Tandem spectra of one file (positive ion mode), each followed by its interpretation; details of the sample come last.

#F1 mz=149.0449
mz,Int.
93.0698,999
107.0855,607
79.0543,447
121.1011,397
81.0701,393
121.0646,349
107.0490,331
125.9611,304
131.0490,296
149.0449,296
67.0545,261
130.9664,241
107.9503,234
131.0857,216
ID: Small ions: 79.0543 C6H7+. Observed at 2.9 min.

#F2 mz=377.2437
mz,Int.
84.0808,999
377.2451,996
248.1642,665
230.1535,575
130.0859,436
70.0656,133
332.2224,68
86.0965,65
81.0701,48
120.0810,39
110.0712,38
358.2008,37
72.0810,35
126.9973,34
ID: Tentative formulas, best first: C21H33N2O4+, score 0.54. If right, neutral C21H32N2O4, [M+H]+. Under C21H33N2O4+: main product ions: 332.2224 C20H30NO3+, 248.1642 C15H22NO2+, 230.1535 C15H20NO+, 130.0859 C6H12NO2+, 86.0965 C5H12N+, 84.0808 C5H10N+, 81.0701 C6H9+, 70.0656 C4H8N+. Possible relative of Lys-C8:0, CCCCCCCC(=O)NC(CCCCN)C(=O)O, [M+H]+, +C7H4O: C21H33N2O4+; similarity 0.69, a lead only. Observed at 2.9 min.

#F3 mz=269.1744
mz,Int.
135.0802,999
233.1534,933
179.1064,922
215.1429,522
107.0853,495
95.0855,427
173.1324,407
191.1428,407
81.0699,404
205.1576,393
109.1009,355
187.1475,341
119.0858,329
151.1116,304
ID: Precursor loses 2 H2O to 233.1534, 3 H2O to 215.1429, CH2O2 + H2O to 205.1576. Small ions: 151.1116 C10H15O+, 135.0802 C9H11O+, 119.0858 C9H11+, 109.1009 C8H13+, 107.0853 C8H11+, 95.0855 C7H11+, 81.0699 C6H9+. Observed at 3.0 min.

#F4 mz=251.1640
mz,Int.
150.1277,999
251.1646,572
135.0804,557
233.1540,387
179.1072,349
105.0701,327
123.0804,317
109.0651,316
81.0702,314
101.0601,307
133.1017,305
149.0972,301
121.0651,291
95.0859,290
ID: Precursor loses H2O to 233.1540. Small ions: 135.0804 C9H11O+, 133.1017 C10H13+, 123.0804 C8H11O+, 121.0651 C8H9O+, 109.0651 C7H9O+, 105.0701 C8H9+, 101.0601 C5H9O2+, 95.0859 C7H11+, 81.0702 C6H9+. Observed at 3.0 min.

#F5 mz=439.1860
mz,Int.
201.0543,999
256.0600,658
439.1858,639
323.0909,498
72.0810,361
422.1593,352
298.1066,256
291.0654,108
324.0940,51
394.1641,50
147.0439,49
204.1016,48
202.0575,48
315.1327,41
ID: C24H27N2O6+; most likely C24H26N2O6 as [M+H]+. No structure assigned. Confidence 0.87. Observed at 3.0 min.
Peak formulas, by exact mass: 439.1858 C24H27N2O6+ (precursor); 422.1593 C24H24NO6+ loss of NH3; 394.1641 C23H24NO5+ loss of CH3NO; 323.0909 C19H15O5+ loss of C5H12N2O; 315.1327 C17H19N2O4+ loss of C7H8O2; 298.1066 C17H16NO4+ loss of C7H11NO2; 291.0654 C18H11O4+ loss of C6H16N2O2; 256.0600 C14H10NO4+ loss of C10H17NO2; 204.1016 C12H14NO2+; 201.0543 C12H9O3+; 147.0439 C9H7O2+; 72.0810 C4H10N+

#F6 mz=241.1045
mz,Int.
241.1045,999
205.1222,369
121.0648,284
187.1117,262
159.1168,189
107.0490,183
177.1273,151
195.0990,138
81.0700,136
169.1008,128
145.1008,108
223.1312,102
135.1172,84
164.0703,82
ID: Ion formula probably C10H18NaO5+. This ion alone may not settle the call. Observed at 3.0 min.

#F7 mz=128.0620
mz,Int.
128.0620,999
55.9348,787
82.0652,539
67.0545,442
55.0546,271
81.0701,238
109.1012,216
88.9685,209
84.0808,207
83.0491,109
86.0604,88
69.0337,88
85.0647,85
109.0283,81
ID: Likely inorganic or metal-containing ion. A better scan would help confirm this. Confidence 0.78. Observed at 3.0 min.

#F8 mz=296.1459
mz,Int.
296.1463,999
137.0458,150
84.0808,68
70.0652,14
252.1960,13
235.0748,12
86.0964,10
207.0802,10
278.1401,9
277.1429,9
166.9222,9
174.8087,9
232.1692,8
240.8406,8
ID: Ion formula probably C19H22NS+. A better scan would help confirm this. Observed at 3.0 min.

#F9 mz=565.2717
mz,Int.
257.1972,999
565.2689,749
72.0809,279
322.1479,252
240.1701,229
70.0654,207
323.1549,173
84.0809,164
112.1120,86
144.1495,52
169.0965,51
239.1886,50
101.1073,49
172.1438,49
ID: Small ions: 144.1495 C7H18N3+, 112.1120 C7H14N+, 84.0809 C5H10N+, 72.0809 C4H10N+, 70.0654 C4H8N+. Often a marker: 84.0809 (lysine or pipecolate immonium), 70.0654 (proline immonium); isomers are possible. Tentative formulas, best first: C23H41N4O12+, score 0.10. Observed at 3.0 min.

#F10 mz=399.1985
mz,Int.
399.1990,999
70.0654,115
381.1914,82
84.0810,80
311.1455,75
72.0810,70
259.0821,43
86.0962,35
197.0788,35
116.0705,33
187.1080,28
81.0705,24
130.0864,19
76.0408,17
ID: Small ions: 130.0864 C6H12NO2+, 116.0705 C5H10NO2+, 86.0962 C5H12N+, 84.0810 C5H10N+, 72.0810 C4H10N+, 70.0654 C4H8N+. Often a marker: 86.0962 (leucine or isoleucine immonium), 84.0810 (lysine or pipecolate immonium), 70.0654 (proline immonium); isomers are possible. Observed at 3.0 min.

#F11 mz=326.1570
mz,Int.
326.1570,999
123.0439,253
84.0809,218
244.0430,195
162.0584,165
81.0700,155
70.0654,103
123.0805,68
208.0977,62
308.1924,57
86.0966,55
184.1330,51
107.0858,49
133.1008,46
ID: Small ions: 133.1008 C10H13+, 123.0805 C8H11O+, 123.0439 C7H7O2+, 107.0858 C8H11+, 86.0966 C5H12N+, 84.0809 C5H10N+, 81.0700 C6H9+, 70.0654 C4H8N+. Often a marker: 86.0966 (leucine or isoleucine immonium), 84.0809 (lysine or pipecolate immonium), 70.0654 (proline immonium); isomers are possible. Observed at 3.0 min.

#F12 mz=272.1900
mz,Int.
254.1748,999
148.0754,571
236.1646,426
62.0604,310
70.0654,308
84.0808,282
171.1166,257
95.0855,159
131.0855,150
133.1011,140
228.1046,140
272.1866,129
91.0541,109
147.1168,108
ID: Small ions: 95.0855 C7H11+, 84.0808 C5H10N+, 70.0654 C4H8N+, 62.0604 C2H8NO+. Often a marker: 84.0808 (lysine or pipecolate immonium), 70.0654 (proline immonium); isomers are possible. Observed at 3.0 min.

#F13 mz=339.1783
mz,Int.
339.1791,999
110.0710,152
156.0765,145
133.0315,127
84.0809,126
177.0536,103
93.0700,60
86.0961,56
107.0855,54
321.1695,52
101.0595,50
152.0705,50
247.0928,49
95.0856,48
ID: Small ions: 156.0765 C6H10N3O2+, 152.0705 C8H10NO2+, 110.0710 C5H8N3+, 107.0855 C8H11+, 101.0595 C5H9O2+, 95.0856 C7H11+, 93.0700 C7H9+, 86.0961 C5H12N+, 84.0809 C5H10N+. Often a marker: 110.0710 (histidine immonium), 86.0961 (leucine or isoleucine immonium), 84.0809 (lysine or pipecolate immonium); isomers are possible. Observed at 3.0 min.

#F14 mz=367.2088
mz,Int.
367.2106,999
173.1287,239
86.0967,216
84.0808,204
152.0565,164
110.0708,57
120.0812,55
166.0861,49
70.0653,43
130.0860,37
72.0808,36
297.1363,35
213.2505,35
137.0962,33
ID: Small ions: 173.1287 C8H17N2O2+, 137.0962 C9H13O+, 130.0860 C6H12NO2+, 120.0812 C8H10N+, 110.0708 C5H8N3+, 86.0967 C5H12N+, 84.0808 C5H10N+, 72.0808 C4H10N+, 70.0653 C4H8N+. Often a marker: 120.0812 (phenylalanine immonium), 110.0708 (histidine immonium), 86.0967 (leucine or isoleucine immonium); isomers are possible. Tentative formulas, best first: C16H27N6O4+, score 0.11. Observed at 3.0 min.

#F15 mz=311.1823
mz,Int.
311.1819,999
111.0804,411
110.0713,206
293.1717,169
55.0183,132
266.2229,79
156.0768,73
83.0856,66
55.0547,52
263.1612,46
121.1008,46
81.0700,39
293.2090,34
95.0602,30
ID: Ion formula probably C15H28NaO5+. Confidence 0.74. Observed at 3.0 min.
Peak formulas, by exact mass: 311.1819 C15H28NaO5+ (precursor); 293.1717 C15H26NaO4+ loss of H2O; 263.1612 C14H24NaO3+ loss of CH4O2; 121.1008 C9H13+ loss of C6H15NaO5; 111.0804 C7H11O+; 83.0856 C6H11+; 81.0700 C6H9+; 55.0547 C4H7+; 55.0183 C3H3O+

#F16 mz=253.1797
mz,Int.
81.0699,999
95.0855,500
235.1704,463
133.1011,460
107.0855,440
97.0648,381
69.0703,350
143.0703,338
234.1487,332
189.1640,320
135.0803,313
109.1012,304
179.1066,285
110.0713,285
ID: C15H25O3+; most likely C15H24O3 as [M+H]+. No structure assigned. Confidence 0.71. Observed at 3.0 min.
Peak formulas, by exact mass: 189.1640 C14H21+ loss of CH2O2 + H2O; 179.1066 C11H15O2+ loss of C4H10O; 143.0703 C7H11O3+ loss of C8H14; 135.0803 C9H11O+ loss of C6H14O2; 133.1011 C10H13+ loss of C5H12O3; 109.1012 C8H13+ loss of C7H12O3; 107.0855 C8H11+ loss of C7H14O3; 97.0648 C6H9O+ loss of C9H16O2; 95.0855 C7H11+ loss of C8H14O3; 81.0699 C6H9+ loss of C9H16O3; 69.0703 C5H9+ loss of C10H16O3

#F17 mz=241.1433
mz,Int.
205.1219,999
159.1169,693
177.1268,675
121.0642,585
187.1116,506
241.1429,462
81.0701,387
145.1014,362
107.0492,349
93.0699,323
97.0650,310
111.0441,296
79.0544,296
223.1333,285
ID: Precursor loses H2O to 223.1333, 2 H2O to 205.1219, 3 H2O to 187.1116, CH2O2 + H2O to 177.1268. Small ions: 111.0441 C6H7O2+, 107.0492 C7H7O+, 97.0650 C6H9O+, 93.0699 C7H9+, 81.0701 C6H9+, 79.0544 C6H7+. Observed at 3.0 min.

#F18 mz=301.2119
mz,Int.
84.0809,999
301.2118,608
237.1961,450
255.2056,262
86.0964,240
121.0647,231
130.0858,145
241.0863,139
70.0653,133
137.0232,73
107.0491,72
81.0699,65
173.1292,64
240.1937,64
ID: C15H29N2O4+; most likely C15H28N2O4 as [M+H]+. No structure assigned. Class: Carboxylic acids and derivatives. Confidence 0.81. Observed at 3.1 min.
Peak formulas, by exact mass: 301.2118 C15H29N2O4+ (precursor); 255.2056 C14H27N2O2+ loss of CH2O2; 237.1961 C14H25N2O+ loss of CH2O2 + H2O; 173.1292 C8H17N2O2+ loss of C7H12O2; 137.0232 C7H5O3+ loss of C8H24N2O; 130.0858 C6H12NO2+ loss of C9H17NO2; 121.0647 C8H9O+ loss of C7H20N2O3; 107.0491 C7H7O+ loss of C8H22N2O3; 86.0964 C5H12N+; 84.0809 C5H10N+; 81.0699 C6H9+; 70.0653 C4H8N+
Ranked candidates for C15H28N2O4 [M+H]+: 6-amino-2-(9-oxononanoylamino)hexanoic acid, NCCCCC(NC(=O)CCCCCCCC=O)C(=O)O, p=0.08; 6-amino-2-(8-oxononanoylamino)hexanoic acid, CC(=O)CCCCCCC(=O)NC(CCCCN)C(=O)O, p=0.04; none of these, p=0.88

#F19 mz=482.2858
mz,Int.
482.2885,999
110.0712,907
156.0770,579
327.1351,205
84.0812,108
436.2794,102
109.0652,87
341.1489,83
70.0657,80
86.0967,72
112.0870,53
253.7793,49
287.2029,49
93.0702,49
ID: Ion formula probably C24H40N3O7+. A better scan would help confirm this. Confidence 0.70. Observed at 3.1 min.
Peak formulas, by exact mass: 482.2885 C24H40N3O7+ (precursor); 436.2794 C23H38N3O5+ loss of CH2O2; 156.0770 C6H10N3O2+; 112.0870 C5H10N3+; 110.0712 C5H8N3+; 109.0652 C7H9O+; 93.0702 C7H9+; 86.0967 C5H12N+; 84.0812 C5H10N+; 70.0657 C4H8N+

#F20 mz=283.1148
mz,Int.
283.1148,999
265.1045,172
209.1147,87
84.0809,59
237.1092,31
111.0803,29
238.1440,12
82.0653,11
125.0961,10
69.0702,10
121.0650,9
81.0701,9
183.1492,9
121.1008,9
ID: Precursor loses H2O to 265.1045, CH2O2 to 237.1092, C2H2O3 to 209.1147. Small ions: 125.0961 C8H13O+, 121.1008 C9H13+, 121.0650 C8H9O+, 111.0803 C7H11O+, 84.0809 C5H10N+, 82.0653 C5H8N+, 81.0701 C6H9+, 69.0702 C5H9+. Often a marker: 84.0809 (lysine or pipecolate immonium); isomers are possible. Observed at 3.1 min.

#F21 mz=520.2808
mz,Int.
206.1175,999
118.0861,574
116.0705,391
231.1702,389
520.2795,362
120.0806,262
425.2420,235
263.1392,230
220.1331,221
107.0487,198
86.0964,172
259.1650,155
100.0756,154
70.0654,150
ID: Ion formula probably C30H38N3O5+. A better scan would help confirm this. Confidence 0.82. Observed at 3.1 min.
Peak formulas, by exact mass: 520.2795 C30H38N3O5+ (precursor); 425.2420 C25H33N2O4+ loss of C5H5NO; 263.1392 C14H19N2O3+; 259.1650 C12H23N2O4+; 231.1702 C11H23N2O3+; 220.1331 C13H18NO2+; 206.1175 C12H16NO2+; 120.0806 C8H10N+; 118.0861 C5H12NO2+; 116.0705 C5H10NO2+; 107.0487 C7H7O+; 100.0756 C5H10NO+; 86.0964 C5H12N+; 70.0654 C4H8N+

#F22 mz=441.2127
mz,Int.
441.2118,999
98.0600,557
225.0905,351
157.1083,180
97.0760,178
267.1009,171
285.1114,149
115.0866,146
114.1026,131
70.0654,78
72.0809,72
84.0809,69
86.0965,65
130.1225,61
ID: C23H29N4O5+; most likely C23H28N4O5 as [M+H]+. No structure assigned. Confidence 0.76. Observed at 3.1 min.
Peak formulas, by exact mass: 441.2118 C23H29N4O5+ (precursor); 285.1114 C17H17O4+ loss of C6H12N4O; 267.1009 C17H15O3+ loss of C6H14N4O2; 225.0905 C15H13O2+; 157.1083 C6H13N4O+; 130.1225 C7H16NO+; 115.0866 C5H11N2O+; 114.1026 C5H12N3+; 98.0600 C5H8NO+; 97.0760 C5H9N2+; 86.0965 C5H12N+; 84.0809 C5H10N+; 72.0809 C4H10N+; 70.0654 C4H8N+
Ranked candidates for C23H28N4O5 [M+H]+: N=C(N)NCCCCNC(=O)C1c2cc(CCC(=O)O)ccc2OC1c1ccc(O)cc1 (in silico), p=0.13; N=C(N)NCCCCNC(=O)C1C(c2ccc(O)cc2)C(C(=O)O)C1c1ccc(O)cc1 (in silico), p=0.03; none of these, p=0.84

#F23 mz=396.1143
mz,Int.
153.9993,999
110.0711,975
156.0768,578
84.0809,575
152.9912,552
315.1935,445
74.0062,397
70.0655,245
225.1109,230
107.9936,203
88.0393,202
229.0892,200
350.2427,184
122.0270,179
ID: Small ions: 156.0768 C6H10N3O2+, 110.0711 C5H8N3+, 88.0393 C3H6NO2+, 84.0809 C5H10N+, 70.0655 C4H8N+. Often a marker: 110.0711 (histidine immonium), 84.0809 (lysine or pipecolate immonium), 70.0655 (proline immonium); isomers are possible. Observed at 3.1 min.

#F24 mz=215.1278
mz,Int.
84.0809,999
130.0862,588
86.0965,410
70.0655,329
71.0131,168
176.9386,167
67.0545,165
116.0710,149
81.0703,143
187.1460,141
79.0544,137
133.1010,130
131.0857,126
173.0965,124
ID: Small ions: 86.0965 C5H12N+, 84.0809 C5H10N+, 81.0703 C6H9+, 79.0544 C6H7+, 71.0131 C3H3O2+, 70.0655 C4H8N+, 67.0545 C5H7+. Often a marker: 86.0965 (leucine or isoleucine immonium), 84.0809 (lysine or pipecolate immonium), 70.0655 (proline immonium); isomers are possible. Observed at 3.1 min.

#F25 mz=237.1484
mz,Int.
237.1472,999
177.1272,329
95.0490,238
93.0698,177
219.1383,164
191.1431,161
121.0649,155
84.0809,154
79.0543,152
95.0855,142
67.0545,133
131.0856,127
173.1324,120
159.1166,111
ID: Precursor loses H2O to 219.1383, CH2O2 to 191.1431, C2H4O2 to 177.1272, CH2O2 + H2O to 173.1324. Small ions: 173.1324 C13H17+, 159.1166 C12H15+, 131.0856 C10H11+, 121.0649 C8H9O+, 95.0855 C7H11+, 95.0490 C6H7O+, 93.0698 C7H9+, 84.0809 C5H10N+, 79.0543 C6H7+, 67.0545 C5H7+. Often a marker: 84.0809 (lysine or pipecolate immonium); isomers are possible. Observed at 3.1 min.

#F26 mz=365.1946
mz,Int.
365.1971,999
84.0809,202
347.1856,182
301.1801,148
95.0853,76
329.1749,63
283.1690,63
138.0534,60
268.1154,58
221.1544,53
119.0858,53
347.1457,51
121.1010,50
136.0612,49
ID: Precursor loses H2O to 347.1856, 2 H2O to 329.1749, CH2O2 + H2O to 301.1801. Small ions: 121.1010 C9H13+, 119.0858 C9H11+, 95.0853 C7H11+, 84.0809 C5H10N+. Often a marker: 84.0809 (lysine or pipecolate immonium); isomers are possible. Observed at 3.1 min.

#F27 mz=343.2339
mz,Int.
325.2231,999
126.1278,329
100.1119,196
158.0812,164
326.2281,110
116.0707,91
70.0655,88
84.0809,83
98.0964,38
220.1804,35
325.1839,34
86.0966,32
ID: Precursor loses H2O to 325.2231. Tentative formulas, best first: C16H31N4O4+, score 0.87. If right, neutral C16H30N4O4, [M+H]+. Under C16H31N4O4+: fragments: 325.2231 C16H29N4O3+, 158.0812 C7H12NO3+, 126.1278 C8H16N+, 116.0707 C5H10NO2+, 100.1119 C6H14N+, 84.0809 C5H10N+, 70.0655 C4H8N+. Observed at 3.1 min.

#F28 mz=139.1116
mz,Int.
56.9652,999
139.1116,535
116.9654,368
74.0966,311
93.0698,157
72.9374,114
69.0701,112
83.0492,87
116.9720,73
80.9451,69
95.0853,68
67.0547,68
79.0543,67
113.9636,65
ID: The ion is C9H15O+. Some main peaks are unassigned, so the spectrum may be mixed. Observed at 3.1 min.

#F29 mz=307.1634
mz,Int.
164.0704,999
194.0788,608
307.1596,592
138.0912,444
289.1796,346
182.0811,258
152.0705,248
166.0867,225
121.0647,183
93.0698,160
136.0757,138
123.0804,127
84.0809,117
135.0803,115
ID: Small ions: 166.0867 C9H12NO2+, 152.0705 C8H10NO2+, 138.0912 C8H12NO+, 136.0757 C8H10NO+, 135.0803 C9H11O+, 123.0804 C8H11O+, 121.0647 C8H9O+, 93.0698 C7H9+, 84.0809 C5H10N+. Observed at 3.1 min.

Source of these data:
Sample origin: Mus musculus
Instrument: Q Exactive
Run details: sleep: sleep deprivation; extract: methanol-water (1:1); strain: C57BL/6N; method: C18 reverse phase, positive mode, Q Exactive; time: surgery; material: stool; treatment: BBS (control); latitude and longitude as deposited: 42.06 N, 87.67 W
Dataset: ONR Primary - Stool
Keywords: sleep, GNPS, ONR, Stool, Metabolomics
